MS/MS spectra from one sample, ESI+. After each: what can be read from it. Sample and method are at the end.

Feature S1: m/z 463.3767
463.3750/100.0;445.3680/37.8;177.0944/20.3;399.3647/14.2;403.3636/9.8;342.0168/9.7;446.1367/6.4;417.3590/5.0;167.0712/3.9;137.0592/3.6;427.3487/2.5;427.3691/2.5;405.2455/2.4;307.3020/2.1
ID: Precursor loses H2O to 445.3680. Fragments with one fitting formula: 167.0712 C9H11O3+. No formula scored well. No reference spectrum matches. Retention time: 200 s.

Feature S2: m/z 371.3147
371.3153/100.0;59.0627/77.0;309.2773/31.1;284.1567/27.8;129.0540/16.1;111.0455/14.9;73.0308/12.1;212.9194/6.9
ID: Ion formula probably C22H43O4+. Another ion of the same compound would help confirm this. Retention time: 210 s.

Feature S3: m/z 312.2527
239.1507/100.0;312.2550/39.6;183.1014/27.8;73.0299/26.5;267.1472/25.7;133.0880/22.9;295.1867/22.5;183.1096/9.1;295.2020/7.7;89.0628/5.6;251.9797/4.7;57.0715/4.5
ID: Ion formula C18H34NO3+; adduct and structure open. Retention time: 213 s.

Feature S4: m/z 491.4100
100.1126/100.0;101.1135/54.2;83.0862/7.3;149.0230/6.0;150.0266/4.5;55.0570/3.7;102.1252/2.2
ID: Fragments with one fitting formula: 100.1126 C6H14N+, 83.0862 C6H11+. No formula scored well. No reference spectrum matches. Retention time: 214 s.

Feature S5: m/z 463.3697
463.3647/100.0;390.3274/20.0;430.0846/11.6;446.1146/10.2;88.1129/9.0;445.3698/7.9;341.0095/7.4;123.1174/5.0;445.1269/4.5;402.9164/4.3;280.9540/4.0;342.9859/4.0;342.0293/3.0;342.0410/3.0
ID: Fragments with one fitting formula: 123.1174 C9H15+, 88.1129 C5H14N+. No formula scored well. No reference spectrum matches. Retention time: 216 s.

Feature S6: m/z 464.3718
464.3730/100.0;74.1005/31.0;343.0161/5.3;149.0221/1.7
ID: Reads as siloxane background ion. This scan alone may not settle the call. Confidence 0.87. Retention time: 227 s.

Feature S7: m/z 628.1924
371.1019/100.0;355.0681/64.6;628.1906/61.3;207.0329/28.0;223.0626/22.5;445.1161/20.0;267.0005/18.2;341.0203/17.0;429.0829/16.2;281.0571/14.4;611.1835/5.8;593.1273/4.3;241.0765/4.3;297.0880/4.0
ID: Reads as siloxane background ion. Confidence 0.95. Retention time: 234 s.

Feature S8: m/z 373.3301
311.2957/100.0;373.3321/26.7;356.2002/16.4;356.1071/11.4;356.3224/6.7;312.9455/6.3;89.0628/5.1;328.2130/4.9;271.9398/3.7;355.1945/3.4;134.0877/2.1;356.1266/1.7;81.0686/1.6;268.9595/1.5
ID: Ion formula probably C22H45O4+. Confidence 0.74. Retention time: 247 s.
Chance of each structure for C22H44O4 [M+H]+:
  0.30 2-(2-hydroxyethoxy)ethyl octadecanoate, CCCCCCCCCCCCCCCCCC(=O)OCCOCCO
  0.14 2-(2-hydroxyethoxy)ethyl 16-methylheptadecanoate, CC(C)CCCCCCCCCCCCCCC(=O)OCCOCCO
  0.05 2-(2-hydroxyethoxy)ethyl 2-octyldecanoate, CCCCCCCCC(CCCCCCCC)C(=O)OCCOCCO
  0.51 other

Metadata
Run type: pooled QC
Method: QTOF positive mode
Project: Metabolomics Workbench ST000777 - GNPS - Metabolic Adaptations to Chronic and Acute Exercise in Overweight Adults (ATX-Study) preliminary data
